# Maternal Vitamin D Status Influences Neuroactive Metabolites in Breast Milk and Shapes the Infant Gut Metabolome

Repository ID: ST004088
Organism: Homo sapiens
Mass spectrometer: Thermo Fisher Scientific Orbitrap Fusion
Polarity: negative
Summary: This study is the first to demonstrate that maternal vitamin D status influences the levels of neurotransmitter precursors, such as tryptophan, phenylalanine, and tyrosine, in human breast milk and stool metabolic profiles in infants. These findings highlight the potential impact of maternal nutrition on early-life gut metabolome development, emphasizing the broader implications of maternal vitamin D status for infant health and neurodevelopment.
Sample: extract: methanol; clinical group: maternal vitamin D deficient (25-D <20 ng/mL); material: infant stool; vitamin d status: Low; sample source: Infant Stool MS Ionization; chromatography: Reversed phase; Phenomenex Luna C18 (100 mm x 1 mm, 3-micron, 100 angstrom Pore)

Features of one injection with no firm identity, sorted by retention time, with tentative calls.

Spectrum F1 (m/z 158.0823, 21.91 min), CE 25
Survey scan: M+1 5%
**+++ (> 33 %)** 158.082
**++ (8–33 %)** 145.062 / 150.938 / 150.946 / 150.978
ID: Tentative composition C7H12NO3-.

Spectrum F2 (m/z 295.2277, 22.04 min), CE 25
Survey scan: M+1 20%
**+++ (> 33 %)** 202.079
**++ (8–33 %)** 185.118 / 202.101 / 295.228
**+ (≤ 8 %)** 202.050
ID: Tentative composition C18H31O3-. Some main peaks are unassigned, so the spectrum may be mixed.

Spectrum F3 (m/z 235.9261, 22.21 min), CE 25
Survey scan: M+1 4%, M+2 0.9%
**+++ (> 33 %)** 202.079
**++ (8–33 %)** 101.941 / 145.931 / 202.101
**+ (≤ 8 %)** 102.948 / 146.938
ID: Likely inorganic or metal-containing ion. (p = 0.80)

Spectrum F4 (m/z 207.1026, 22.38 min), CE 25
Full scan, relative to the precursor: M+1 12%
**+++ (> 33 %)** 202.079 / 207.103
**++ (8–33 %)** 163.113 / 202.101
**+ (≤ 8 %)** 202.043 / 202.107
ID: C12H15O3-; most likely C12H16O3 as [M-H]-. No structure assigned. Some main peaks are unassigned, so the spectrum may be mixed.

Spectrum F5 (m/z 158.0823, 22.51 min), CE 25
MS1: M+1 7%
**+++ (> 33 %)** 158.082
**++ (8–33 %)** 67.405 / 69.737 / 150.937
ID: The ion is C7H12NO3-. A better scan would help confirm this.

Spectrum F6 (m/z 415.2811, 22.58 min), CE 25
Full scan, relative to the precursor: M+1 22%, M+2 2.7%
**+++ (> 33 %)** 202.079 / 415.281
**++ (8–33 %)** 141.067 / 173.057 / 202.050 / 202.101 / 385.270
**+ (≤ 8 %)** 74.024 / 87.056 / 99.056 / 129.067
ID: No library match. No formula scored well. Losses from the precursor: CH2O to 385.270.

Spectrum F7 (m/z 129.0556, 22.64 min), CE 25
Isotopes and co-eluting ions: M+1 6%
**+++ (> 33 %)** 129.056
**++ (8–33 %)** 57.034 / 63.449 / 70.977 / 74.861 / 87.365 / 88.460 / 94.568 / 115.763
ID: C6H9O3-; most likely C6H10O3 as [M-H]-. No structure assigned. Some main peaks are unassigned, so the spectrum may be mixed.

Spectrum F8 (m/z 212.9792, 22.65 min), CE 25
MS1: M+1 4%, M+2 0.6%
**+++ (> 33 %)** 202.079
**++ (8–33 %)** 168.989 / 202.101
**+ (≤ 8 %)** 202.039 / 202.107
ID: The ion is C4F7O2-. Some main peaks are unassigned, so the spectrum may be mixed.

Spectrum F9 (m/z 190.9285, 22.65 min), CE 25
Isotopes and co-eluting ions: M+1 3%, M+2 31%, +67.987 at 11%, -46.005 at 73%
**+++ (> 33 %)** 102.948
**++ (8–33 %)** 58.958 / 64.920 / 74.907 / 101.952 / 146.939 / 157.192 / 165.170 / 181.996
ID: Likely inorganic or metal-containing ion. (p = 0.80)

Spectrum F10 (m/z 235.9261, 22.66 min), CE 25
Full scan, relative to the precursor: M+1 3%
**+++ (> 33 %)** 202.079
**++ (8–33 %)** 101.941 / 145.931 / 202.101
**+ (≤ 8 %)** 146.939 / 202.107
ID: Likely inorganic or metal-containing ion. (p = 0.80)

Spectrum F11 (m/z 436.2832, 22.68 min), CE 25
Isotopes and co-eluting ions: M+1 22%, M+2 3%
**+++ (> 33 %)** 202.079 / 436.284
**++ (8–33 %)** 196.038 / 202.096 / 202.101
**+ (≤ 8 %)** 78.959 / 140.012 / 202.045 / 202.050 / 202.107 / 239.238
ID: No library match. Formula candidates: C21H43NO6P- (score 0.94, explains 53%). The first would be C21H44NO6P as [M-H]-. If C21H43NO6P-: fragment formulas: 239.238 C16H31O-, 196.038 C5H11NO5P-, 140.012 C2H7NO4P-, 78.959 O3P-.

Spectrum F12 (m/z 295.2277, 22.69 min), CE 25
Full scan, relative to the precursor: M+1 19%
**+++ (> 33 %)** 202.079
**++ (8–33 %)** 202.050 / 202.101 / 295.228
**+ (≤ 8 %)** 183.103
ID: Tentative composition C18H31O3-. Some main peaks are unassigned, so the spectrum may be mixed.

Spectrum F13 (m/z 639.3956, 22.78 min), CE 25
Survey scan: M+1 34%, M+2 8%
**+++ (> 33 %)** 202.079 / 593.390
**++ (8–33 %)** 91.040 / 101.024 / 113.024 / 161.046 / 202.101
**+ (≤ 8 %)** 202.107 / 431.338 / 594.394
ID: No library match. No formula scored well.

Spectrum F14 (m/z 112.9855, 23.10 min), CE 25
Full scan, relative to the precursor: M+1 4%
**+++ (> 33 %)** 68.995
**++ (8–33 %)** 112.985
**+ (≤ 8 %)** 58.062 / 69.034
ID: [M-H]- of C2HF3O2; best candidate, uncertain: Trifluoroacetic acid, O=C(O)C(F)(F)F. Class: Carboxylic acids and derivatives. (p = 0.60).
Peak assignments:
- 68.995 CF3-
- 112.985 precursor
Ranked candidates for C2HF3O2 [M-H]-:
- Trifluoroacetic acid, O=C(O)C(F)(F)F 0.60
- 2,2-difluoro-2-hydroxyacetyl fluoride, O=C(F)C(O)(F)F 0.07
- 3,3,4-trifluorodioxetane, FC1OOC1(F)F 0.04
- none of these 0.29

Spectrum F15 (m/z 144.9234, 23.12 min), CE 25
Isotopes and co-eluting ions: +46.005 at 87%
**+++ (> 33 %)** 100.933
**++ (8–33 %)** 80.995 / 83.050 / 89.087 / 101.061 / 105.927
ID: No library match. No formula scored well. Losses from the precursor: CO2 to 100.933.

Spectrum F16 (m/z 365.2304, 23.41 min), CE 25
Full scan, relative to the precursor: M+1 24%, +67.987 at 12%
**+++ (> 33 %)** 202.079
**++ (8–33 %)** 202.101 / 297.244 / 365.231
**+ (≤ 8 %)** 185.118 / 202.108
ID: The ion is C19H34NaO5-. This ion alone may not settle the call. Some main peaks are unassigned, so the spectrum may be mixed.
